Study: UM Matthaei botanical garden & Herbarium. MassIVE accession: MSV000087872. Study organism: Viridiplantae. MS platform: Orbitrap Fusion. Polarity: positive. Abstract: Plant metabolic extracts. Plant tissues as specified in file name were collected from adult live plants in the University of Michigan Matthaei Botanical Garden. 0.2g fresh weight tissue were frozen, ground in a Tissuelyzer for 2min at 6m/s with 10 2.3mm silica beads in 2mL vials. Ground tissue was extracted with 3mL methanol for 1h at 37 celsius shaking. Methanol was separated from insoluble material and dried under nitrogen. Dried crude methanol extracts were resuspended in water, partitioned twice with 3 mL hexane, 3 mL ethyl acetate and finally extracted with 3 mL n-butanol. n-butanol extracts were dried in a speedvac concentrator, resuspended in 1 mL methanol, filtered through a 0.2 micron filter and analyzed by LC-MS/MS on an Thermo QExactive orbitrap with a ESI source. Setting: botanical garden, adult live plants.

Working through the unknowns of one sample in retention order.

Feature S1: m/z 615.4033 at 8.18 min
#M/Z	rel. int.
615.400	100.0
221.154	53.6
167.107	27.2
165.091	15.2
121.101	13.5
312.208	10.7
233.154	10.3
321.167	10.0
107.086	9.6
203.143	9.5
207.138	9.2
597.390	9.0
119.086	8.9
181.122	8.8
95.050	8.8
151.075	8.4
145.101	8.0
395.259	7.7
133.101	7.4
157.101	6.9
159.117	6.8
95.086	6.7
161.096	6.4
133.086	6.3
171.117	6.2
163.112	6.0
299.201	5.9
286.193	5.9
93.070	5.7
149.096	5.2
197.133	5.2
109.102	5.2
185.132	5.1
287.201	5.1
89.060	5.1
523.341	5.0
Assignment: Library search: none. Tentative formulas, best first: C40H55O5+, score 0.77; C32H59N2O7S+, score 0.12. The first would be C40H54O5 as [M+H]+. If C40H55O5+: fragments: 523.341 C33H47O5+, 395.259 C26H35O3+, 299.201 C20H27O2+, 287.201 C19H27O2+, 233.154 C15H21O2+, 221.154 C14H21O2+, 207.138 C13H19O2+, 203.143 C14H19O+, 197.133 C15H17+, 185.132 C14H17+, 181.122 C11H17O2+, 171.117 C13H15+, 167.107 C10H15O2+, 165.091 C10H13O2+, 163.112 C11H15O+, 161.096 C11H13O+, 159.117 C12H15+, 157.101 C12H13+, 151.075 C9H11O2+, 149.096 C10H13O+, 145.101 C11H13+, 133.101 C10H13+, 121.101 C9H13+, 119.086 C9H11+, 109.102 C8H13+, 107.086 C8H11+, 95.086 C7H11+, 95.050 C6H7O+, 93.070 C7H9+.

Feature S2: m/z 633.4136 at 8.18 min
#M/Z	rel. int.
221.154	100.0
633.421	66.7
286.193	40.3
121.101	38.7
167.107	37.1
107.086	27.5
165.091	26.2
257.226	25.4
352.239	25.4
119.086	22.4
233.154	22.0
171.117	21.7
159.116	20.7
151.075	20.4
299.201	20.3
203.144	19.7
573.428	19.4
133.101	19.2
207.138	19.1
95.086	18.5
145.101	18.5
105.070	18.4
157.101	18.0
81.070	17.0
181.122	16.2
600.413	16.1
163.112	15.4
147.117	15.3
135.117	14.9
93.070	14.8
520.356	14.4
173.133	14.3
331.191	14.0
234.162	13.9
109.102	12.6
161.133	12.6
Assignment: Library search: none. Tentative formulas, best first: C33H62O9P+, score 0.36; C40H57O6+, score 0.29. Low-mass fragments fit 173.133 C13H17+, 171.117 C13H15+, 163.112 C11H15O+, 161.133 C12H17+, 159.116 C12H15+, 157.101 C12H13+, 147.117 C11H15+, 145.101 C11H13+, 135.117 C10H15+, 133.101 C10H13+, 121.101 C9H13+, 119.086 C9H11+, 109.102 C8H13+, 107.086 C8H11+, 105.070 C8H9+, 95.086 C7H11+, 93.070 C7H9+, 81.070 C6H9+.

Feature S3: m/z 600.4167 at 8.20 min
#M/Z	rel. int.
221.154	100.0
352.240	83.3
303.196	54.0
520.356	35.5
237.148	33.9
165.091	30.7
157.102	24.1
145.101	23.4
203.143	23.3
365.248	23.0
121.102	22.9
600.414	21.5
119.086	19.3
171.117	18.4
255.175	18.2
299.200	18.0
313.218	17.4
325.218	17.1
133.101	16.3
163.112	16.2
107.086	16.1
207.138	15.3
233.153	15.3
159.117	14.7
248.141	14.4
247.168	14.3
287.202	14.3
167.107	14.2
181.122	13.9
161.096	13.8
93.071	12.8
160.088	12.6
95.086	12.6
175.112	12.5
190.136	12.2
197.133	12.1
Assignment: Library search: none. No formula scored well. Low-mass fragments fit 171.117 C13H15+, 159.117 C12H15+, 157.102 C12H13+, 145.101 C11H13+, 133.101 C10H13+, 121.102 C9H13+, 119.086 C9H11+, 107.086 C8H11+, 95.086 C7H11+, 93.071 C7H9+.

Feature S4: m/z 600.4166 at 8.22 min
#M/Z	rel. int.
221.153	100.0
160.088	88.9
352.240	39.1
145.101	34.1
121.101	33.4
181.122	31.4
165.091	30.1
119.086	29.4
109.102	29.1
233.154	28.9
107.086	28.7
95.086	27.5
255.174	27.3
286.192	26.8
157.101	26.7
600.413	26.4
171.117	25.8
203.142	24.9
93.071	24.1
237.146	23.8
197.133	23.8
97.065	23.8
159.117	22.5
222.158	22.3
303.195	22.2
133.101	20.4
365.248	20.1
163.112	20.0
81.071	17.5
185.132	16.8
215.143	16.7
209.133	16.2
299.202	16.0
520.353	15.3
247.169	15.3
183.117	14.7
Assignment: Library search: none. No formula scored well. Low-mass fragments fit 171.117 C13H15+, 159.117 C12H15+, 157.101 C12H13+, 145.101 C11H13+, 133.101 C10H13+, 121.101 C9H13+, 119.086 C9H11+, 109.102 C8H13+, 107.086 C8H11+, 97.065 C6H9O+, 95.086 C7H11+, 93.071 C7H9+, 81.071 C6H9+.

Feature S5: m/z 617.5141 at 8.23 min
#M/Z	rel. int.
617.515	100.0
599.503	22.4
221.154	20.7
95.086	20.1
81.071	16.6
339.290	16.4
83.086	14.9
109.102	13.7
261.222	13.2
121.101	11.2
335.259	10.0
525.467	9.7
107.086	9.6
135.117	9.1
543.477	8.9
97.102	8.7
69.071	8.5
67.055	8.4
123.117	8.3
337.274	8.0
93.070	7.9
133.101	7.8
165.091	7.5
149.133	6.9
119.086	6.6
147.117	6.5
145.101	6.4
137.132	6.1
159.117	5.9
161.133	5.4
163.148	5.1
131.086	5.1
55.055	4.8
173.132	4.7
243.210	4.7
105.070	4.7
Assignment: Ion formula probably C39H69O5+. Confidence 0.70.
Annotated peaks: 55.055 = C4H7+ | 67.055 = C5H7+ | 69.071 = C5H9+ | 81.071 = C6H9+ | 83.086 = C6H11+ | 93.070 = C7H9+ | 95.086 = C7H11+ | 97.102 = C7H13+ | 105.070 = C8H9+ | 107.086 = C8H11+ | 109.102 = C8H13+ | 119.086 = C9H11+ | 121.101 = C9H13+ | 123.117 = C9H15+ | 131.086 = C10H11+ | 133.101 = C10H13+ | 135.117 = C10H15+ | 137.132 = C10H17+ | 145.101 = C11H13+ | 147.117 = C11H15+ | 149.133 = C11H17+ | 159.117 = C12H15+ | 161.133 = C12H17+ | 163.148 = C12H19+ | 165.091 = C10H13O2+ | 173.132 = C13H17+ | 221.154 = C14H21O2+ | 243.210 = C18H27+ | 261.222 = C18H29O+ | 335.259 = C21H35O3+ | 337.274 = C21H37O3+ | 339.290 = C21H39O3+ | 525.467 = C36H61O2+ (loss of C3H8O3) | 543.477 = C36H63O3+ (loss of C3H6O2) | 599.503 = C39H67O4+ (loss of H2O) | 617.515 = precursor

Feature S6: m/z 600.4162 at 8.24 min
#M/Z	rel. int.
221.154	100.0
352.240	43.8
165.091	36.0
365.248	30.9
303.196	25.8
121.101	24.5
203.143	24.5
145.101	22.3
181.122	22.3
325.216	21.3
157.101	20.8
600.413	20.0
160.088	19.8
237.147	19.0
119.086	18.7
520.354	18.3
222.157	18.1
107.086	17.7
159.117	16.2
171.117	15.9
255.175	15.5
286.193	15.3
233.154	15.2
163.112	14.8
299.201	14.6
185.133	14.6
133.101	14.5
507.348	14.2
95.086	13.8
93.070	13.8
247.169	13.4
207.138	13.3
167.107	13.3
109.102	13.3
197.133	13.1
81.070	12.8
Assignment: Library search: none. No formula scored well. Low-mass fragments fit 171.117 C13H15+, 163.112 C11H15O+, 159.117 C12H15+, 157.101 C12H13+, 145.101 C11H13+, 133.101 C10H13+, 121.101 C9H13+, 119.086 C9H11+, 109.102 C8H13+, 107.086 C8H11+, 95.086 C7H11+, 93.070 C7H9+, 81.070 C6H9+.

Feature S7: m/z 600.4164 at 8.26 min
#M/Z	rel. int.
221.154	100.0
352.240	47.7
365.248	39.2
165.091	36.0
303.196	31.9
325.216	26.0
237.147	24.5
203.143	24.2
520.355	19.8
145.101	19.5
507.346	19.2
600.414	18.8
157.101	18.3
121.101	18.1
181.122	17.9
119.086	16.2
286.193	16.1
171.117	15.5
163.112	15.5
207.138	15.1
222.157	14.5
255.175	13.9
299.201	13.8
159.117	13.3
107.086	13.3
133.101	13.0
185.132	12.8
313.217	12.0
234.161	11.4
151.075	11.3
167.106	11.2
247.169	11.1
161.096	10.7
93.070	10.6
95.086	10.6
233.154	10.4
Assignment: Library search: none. No formula scored well. Low-mass fragments fit 171.117 C13H15+, 163.112 C11H15O+, 159.117 C12H15+, 157.101 C12H13+, 145.101 C11H13+, 133.101 C10H13+, 121.101 C9H13+, 119.086 C9H11+, 107.086 C8H11+, 95.086 C7H11+, 93.070 C7H9+.

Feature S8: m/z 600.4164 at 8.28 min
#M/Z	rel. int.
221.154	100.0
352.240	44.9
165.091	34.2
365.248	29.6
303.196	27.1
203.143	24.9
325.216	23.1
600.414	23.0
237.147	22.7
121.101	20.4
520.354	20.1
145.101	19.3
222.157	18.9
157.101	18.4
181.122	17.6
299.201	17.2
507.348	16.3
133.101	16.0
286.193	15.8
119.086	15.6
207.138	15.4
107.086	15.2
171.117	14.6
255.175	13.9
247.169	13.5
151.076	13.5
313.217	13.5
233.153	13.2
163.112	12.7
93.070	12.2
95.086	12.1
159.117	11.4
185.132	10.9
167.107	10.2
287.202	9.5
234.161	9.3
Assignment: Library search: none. No formula scored well. Low-mass fragments fit 171.117 C13H15+, 163.112 C11H15O+, 159.117 C12H15+, 157.101 C12H13+, 145.101 C11H13+, 133.101 C10H13+, 121.101 C9H13+, 119.086 C9H11+, 107.086 C8H11+, 95.086 C7H11+, 93.070 C7H9+.
